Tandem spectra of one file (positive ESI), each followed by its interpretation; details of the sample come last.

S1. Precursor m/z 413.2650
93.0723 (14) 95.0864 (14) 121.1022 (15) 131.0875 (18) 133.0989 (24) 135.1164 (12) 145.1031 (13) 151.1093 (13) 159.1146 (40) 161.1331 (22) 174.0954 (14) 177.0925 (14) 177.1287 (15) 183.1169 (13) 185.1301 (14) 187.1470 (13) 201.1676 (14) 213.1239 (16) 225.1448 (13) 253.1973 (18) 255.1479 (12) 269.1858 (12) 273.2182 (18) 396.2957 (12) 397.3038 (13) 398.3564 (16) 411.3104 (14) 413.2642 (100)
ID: Tentative composition C24H38NaO4+. RT 7.0 min.

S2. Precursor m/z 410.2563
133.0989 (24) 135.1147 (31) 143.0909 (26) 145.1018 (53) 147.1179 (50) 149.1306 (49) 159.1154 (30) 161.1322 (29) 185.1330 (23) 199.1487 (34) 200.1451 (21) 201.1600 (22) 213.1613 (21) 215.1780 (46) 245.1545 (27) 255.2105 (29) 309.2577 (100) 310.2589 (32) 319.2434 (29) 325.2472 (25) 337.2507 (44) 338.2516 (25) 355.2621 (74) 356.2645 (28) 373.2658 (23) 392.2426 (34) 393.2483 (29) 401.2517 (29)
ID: Small ions: 161.1322 C12H17+, 147.1179 C11H15+, 145.1018 C11H13+. No formula scored well. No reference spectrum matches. RT 7.5 min.

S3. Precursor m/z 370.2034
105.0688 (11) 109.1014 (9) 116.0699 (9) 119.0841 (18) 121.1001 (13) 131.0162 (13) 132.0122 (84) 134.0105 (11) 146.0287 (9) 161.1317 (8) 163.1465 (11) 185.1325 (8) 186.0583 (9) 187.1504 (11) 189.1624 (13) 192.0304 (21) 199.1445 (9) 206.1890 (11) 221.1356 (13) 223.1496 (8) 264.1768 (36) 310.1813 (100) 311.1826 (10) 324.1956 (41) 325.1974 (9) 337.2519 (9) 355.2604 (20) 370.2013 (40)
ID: Tentative composition C19H32NO4S+. This scan alone may not settle the call. RT 7.0 min.

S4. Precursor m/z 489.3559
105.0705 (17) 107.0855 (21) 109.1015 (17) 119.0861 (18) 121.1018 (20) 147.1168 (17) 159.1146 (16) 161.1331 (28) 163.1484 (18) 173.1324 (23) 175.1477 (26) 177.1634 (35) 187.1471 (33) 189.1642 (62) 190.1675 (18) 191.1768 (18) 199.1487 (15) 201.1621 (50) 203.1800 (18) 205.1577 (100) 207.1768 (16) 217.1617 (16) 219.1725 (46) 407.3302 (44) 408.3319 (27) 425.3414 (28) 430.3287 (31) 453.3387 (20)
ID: Likely euscaphic acid, CC1CCC2(C(=O)O)CCC3(C)C(=CCC4C5(C)CC(O)C(O)C(C)(C)C5CCC43C)C2C1(C)O or a close isomer (C30H48O5, [M+H]+). Likely class: Prenol lipids. Estimated probability 0.90. RT 7.1 min.
Candidates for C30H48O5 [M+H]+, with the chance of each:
euscaphic acid, CC1CCC2(C(=O)O)CCC3(C)C(=CCC4C5(C)CC(O)C(O)C(C)(C)C5CCC43C)C2C1(C)O: 0.36
arjunic acid, CC1(C)CCC2(C(=O)O)CCC3(C)C(=CCC4C5(C)CC(O)C(O)C(C)(C)C5CCC43C)C2C1O: 0.07
CC(C(=O)O)C1(O)CCC2C3=CCC4C5(C)CC(O)C(O)C(C)(C)C5CCC4(C)C3(C)CCC21C: 0.04
CC1(C)CCC2(C(=O)O)CCC3(C)C(=CCC4C5(C)CC(O)C(O)C(C)(C)C5CCC43C)C2(O)C1: 0.04
other: 0.49
Peak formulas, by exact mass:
453.3387 = C30H45O3+ (2 H2O lost)
425.3414 = C29H45O2+ (CH2O2 + H2O lost)
407.3302 = C29H43O+ (CH6O4 lost)
205.1577 = C14H21O+
203.1800 = C15H23+
199.1487 = C15H19+
189.1642 = C14H21+
187.1471 = C14H19+
177.1634 = C13H21+
175.1477 = C13H19+
173.1324 = C13H17+
163.1484 = C12H19+
161.1331 = C12H17+
147.1168 = C11H15+
121.1018 = C9H13+
119.0861 = C9H11+
109.1015 = C8H13+
107.0855 = C8H11+
105.0705 = C8H9+

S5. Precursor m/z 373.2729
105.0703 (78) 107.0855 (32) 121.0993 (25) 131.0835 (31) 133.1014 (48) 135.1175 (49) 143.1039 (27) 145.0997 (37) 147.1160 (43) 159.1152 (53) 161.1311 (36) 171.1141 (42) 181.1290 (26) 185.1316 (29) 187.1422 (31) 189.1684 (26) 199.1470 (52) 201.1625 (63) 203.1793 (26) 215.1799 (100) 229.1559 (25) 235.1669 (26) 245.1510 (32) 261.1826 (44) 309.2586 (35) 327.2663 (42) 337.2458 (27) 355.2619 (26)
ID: Composition C24H37O3+; not identified further. RT 6.9 min.

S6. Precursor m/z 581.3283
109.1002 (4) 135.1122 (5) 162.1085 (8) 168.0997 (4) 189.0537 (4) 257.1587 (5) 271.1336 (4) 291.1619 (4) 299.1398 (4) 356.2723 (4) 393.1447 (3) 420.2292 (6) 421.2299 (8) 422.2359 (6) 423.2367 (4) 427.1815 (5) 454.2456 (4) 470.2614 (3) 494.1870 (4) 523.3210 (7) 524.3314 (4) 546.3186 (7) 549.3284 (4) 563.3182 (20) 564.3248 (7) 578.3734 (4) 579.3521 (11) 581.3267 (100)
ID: Neutral losses: H2O to 563.3182. Small ions: 135.1122 C5H15N2O2+. No formula scored well. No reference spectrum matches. RT 7.1 min.

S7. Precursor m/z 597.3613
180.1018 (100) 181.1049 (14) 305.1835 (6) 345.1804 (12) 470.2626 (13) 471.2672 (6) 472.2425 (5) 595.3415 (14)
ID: [M+H]+ of C33H48N4O6; a weak lead is Stercobilinogen, CCC1C(=O)NC(Cc2[nH]c(Cc3[nH]c(CC4NC(=O)C(C)C4CC)c(C)c3CCC(=O)O)c(CCC(=O)O)c2C)C1C or something close to it. Likely class: Tetrapyrroles and derivatives. Estimated probability 0.52. RT 7.2 min.
Candidates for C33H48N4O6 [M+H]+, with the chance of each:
Stercobilinogen, CCC1C(=O)NC(Cc2[nH]c(Cc3[nH]c(CC4NC(=O)C(C)C4CC)c(C)c3CCC(=O)O)c(CCC(=O)O)c2C)C1C: 0.48
other: 0.52
Peak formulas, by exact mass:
472.2425 = C25H34N3O6+
470.2626 = C26H36N3O5+
345.1804 = C19H25N2O4+
180.1018 = C10H14NO2+

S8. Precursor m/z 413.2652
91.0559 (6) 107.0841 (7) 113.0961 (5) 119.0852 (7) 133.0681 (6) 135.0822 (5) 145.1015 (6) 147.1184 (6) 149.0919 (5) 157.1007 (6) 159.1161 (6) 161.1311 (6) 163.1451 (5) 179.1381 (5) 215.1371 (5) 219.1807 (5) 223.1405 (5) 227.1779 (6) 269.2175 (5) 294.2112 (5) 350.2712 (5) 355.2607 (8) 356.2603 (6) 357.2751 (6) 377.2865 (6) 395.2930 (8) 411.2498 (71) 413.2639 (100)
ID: Composition C24H38NaO4+; not identified further. RT 7.6 min.

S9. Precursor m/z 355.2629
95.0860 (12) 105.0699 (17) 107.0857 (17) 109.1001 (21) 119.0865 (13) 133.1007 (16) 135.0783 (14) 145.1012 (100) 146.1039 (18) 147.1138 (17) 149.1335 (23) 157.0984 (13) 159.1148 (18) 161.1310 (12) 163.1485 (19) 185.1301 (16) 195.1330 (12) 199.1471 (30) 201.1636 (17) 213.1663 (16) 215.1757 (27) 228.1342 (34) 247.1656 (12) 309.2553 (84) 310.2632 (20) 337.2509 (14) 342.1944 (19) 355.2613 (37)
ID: Composition C24H35O2+; not identified further. This scan alone may not settle the call. RT 7.4 min.

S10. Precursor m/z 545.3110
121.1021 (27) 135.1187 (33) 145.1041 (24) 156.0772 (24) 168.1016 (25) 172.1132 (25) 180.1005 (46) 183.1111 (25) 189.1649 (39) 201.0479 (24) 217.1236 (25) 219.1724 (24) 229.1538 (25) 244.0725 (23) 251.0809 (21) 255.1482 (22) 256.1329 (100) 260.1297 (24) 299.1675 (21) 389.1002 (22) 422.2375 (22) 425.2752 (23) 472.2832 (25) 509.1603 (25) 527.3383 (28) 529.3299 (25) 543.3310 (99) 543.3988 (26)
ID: Small ions: 172.1132 C12H14N+, 121.1021 C9H13+. No formula scored well. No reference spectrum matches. RT 7.2 min.

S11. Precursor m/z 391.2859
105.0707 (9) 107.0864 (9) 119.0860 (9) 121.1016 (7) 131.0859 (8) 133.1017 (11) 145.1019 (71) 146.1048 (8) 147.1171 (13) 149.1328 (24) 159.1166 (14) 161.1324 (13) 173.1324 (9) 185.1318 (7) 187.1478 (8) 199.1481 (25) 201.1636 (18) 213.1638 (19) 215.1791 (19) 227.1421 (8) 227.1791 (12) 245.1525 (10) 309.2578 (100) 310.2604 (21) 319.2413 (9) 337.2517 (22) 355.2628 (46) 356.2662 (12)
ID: Tentatively 12-Ketolithocholic acid, CC(CCC(=O)O)C1CCC2C3CCC4CC(O)CCC4(C)C3CC(=O)C12C (C24H38O4, [M+H]+). Likely class: Steroids and steroid derivatives. Estimated probability 0.56. RT 7.4 min.
Candidates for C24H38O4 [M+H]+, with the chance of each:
12-Ketolithocholic acid, CC(CCC(=O)O)C1CCC2C3CCC4CC(O)CCC4(C)C3CC(=O)C12C: 0.56
CC(CC(O)C(=O)O)C1CCC2C3CCC4CCCCC4(C)C3CC(=O)C12C: 0.05
7beta-Hydroxy-12-oxo-5beta-cholan-24-oic Acid, CC(CCC(=O)O)C1CCC2C3C(O)CC4CCCCC4(C)C3CC(=O)C12C: 0.04
other: 0.35
Peak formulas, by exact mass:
355.2628 = C24H35O2+ (2 H2O lost)
337.2517 = C24H33O+ (3 H2O lost)
319.2413 = C24H31+ (H8O4 lost)
309.2578 = C23H33+ (CH6O4 lost)
245.1525 = C16H21O2+
227.1791 = C17H23+
215.1791 = C16H23+
213.1638 = C16H21+
201.1636 = C15H21+
199.1481 = C15H19+
187.1478 = C14H19+
185.1318 = C14H17+
173.1324 = C13H17+
161.1324 = C12H17+
159.1166 = C12H15+
149.1328 = C11H17+
147.1171 = C11H15+
145.1019 = C11H13+
133.1017 = C10H13+
131.0859 = C10H11+
121.1016 = C9H13+
119.0860 = C9H11+
107.0864 = C8H11+
105.0707 = C8H9+

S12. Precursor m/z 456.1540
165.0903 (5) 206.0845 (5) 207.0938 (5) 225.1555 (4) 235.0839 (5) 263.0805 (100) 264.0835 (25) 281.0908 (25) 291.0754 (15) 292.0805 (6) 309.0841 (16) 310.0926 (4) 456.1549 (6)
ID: Likely formula C26H21N3O5 ([M+H]+, ion C26H22N3O5+). Estimated probability 0.87. RT 7.0 min.
Candidates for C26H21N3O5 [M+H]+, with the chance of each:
O=C(NC(Cc1ccccc1)C(=O)O)c1cc2c([nH]c3ccccc32)c(-c2ccc(CO)o2)n1 (in silico): 0.21
other: 0.79
Peak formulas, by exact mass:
456.1549 = C26H22N3O5+ (precursor)
291.0754 = C17H11N2O3+
281.0908 = C16H13N2O3+
263.0805 = C16H11N2O2+
165.0903 = C10H13O2+

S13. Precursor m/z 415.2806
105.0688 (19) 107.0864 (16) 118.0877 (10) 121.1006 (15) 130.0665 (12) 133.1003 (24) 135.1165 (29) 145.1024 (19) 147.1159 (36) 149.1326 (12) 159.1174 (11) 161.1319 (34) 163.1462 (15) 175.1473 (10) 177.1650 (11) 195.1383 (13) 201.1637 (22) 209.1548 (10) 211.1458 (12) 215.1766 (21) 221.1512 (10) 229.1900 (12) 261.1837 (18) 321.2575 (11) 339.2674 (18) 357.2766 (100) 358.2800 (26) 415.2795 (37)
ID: Likely ChenoDeoxyCholic acid, CC(CCC(=O)O)C1CCC2C3C(O)CC4CC(O)CCC4(C)C3CCC12C or a close isomer (C24H40O4, [M+Na]+). Likely class: Steroids and steroid derivatives. Estimated probability 0.90. RT 7.3 min.
Candidates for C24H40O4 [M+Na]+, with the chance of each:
Deoxycholic acid, CC(CCC(=O)O)C1CCC2C3CCC4CC(O)CCC4(C)C3CC(O)C12C: 0.30
ChenoDeoxyCholic acid, CC(CCC(=O)O)C1CCC2C3C(O)CC4CC(O)CCC4(C)C3CCC12C: 0.06
CC(CCC(=O)O)C1CCC2C3CCC4CC(O)CCC4(C)C3C(O)CC12C: 0.05
Hyodeoxycholic acid, CC(CCC(=O)O)C1CCC2C3CC(O)C4CC(O)CCC4(C)C3CCC12C: 0.03
other: 0.56
Peak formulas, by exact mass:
415.2795 = C24H40NaO4+ (precursor)
221.1512 = C12H22NaO2+
209.1548 = C13H21O2+
201.1637 = C15H21+
195.1383 = C12H19O2+
175.1473 = C13H19+
161.1319 = C12H17+
159.1174 = C12H15+
149.1326 = C11H17+
147.1159 = C11H15+
135.1165 = C10H15+
133.1003 = C10H13+
121.1006 = C9H13+
107.0864 = C8H11+

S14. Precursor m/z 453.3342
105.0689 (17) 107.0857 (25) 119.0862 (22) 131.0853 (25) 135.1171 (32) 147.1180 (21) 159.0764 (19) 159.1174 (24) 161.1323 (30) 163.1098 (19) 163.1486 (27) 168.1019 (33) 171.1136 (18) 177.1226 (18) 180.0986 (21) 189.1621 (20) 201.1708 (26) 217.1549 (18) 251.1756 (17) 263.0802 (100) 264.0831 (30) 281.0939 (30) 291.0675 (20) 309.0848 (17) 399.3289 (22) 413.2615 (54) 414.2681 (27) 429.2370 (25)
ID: Tentative composition C30H45O3+. Some main peaks are unassigned, so the spectrum may be mixed. RT 7.1 min.

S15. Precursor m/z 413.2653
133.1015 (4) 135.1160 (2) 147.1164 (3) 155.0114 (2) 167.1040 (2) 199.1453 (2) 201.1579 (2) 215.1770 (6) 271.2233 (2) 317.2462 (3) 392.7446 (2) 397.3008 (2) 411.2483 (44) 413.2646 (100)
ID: Likely formula C24H38O4 ([M+Na]+, ion C24H38NaO4+). RT 7.5 min.

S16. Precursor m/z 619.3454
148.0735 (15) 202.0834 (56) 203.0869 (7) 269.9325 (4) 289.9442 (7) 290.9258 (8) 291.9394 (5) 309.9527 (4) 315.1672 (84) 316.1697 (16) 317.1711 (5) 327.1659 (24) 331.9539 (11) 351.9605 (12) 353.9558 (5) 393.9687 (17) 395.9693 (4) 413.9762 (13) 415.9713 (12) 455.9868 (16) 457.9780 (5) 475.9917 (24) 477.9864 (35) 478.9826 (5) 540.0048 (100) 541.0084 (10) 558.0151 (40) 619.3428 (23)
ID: Tentative composition C33H48N4NaO6+. This scan alone may not settle the call. Some main peaks are unassigned, so the spectrum may be mixed. RT 7.1 min.

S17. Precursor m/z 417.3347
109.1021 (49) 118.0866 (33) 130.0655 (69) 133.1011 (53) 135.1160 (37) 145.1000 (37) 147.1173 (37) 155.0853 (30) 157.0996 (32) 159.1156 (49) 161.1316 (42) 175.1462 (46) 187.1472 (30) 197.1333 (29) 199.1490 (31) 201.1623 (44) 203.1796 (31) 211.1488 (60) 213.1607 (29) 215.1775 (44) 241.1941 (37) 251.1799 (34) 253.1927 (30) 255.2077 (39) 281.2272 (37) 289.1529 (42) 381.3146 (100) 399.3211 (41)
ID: Composition C27H45O3+; not identified further. This scan alone may not settle the call. RT 7.2 min.

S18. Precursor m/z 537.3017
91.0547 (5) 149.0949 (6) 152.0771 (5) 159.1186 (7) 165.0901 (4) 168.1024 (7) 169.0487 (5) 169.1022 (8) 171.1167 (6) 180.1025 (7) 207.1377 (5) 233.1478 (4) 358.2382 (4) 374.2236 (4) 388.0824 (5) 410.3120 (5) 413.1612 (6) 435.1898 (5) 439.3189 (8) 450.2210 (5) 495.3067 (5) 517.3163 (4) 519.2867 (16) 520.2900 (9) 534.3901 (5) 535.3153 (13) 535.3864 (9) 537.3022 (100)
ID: Small ions: 171.1167 C13H15+, 169.1022 C13H13+, 91.0547 C7H7+. Possible markers: 91.0547 (benzyl or tropylium). No formula scored well. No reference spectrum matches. RT 7.2 min.

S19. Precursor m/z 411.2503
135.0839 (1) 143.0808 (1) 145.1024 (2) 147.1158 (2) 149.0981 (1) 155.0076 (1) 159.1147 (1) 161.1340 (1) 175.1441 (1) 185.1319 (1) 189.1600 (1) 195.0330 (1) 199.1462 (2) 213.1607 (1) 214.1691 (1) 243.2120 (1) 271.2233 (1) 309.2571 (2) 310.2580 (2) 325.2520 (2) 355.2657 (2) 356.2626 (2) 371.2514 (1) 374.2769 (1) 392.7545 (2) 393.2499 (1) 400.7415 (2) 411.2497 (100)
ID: Tentative composition C24H36NaO4+. This scan alone may not settle the call. RT 7.5 min.

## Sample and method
Species: Homo sapiens
Acquired on: maXis
Preparation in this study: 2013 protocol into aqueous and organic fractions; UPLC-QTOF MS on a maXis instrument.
Method: aqueous extract, maXis
Material: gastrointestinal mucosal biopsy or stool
Study: Human dataset
Keywords: Human, Gastrointestinal tract
